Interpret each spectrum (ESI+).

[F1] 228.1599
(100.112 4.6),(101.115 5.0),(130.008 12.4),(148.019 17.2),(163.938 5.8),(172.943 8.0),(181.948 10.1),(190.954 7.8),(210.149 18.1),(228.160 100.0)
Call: The ion is C12H22NO3+. This scan alone may not settle the call. tR 47 s.

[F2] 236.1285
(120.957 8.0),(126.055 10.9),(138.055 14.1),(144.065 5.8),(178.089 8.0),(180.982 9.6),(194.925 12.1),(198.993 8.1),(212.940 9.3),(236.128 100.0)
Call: The ion is C13H18NO3+. This scan alone may not settle the call. tR 47 s.

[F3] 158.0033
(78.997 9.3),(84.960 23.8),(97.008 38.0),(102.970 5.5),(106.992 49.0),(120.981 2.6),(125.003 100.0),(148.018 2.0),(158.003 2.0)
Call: Likely calcium adduct ion: CaC6H4N3+. tR 47 s.

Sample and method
Source given for the study: environmental samples
Acquired on: Q Exactive
Preparation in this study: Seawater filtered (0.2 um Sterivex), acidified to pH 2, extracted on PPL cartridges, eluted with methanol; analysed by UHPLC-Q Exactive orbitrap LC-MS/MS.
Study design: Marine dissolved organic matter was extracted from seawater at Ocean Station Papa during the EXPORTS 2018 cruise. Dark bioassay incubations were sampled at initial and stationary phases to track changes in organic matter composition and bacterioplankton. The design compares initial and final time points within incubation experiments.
Setting: dark incubation experiment
Material: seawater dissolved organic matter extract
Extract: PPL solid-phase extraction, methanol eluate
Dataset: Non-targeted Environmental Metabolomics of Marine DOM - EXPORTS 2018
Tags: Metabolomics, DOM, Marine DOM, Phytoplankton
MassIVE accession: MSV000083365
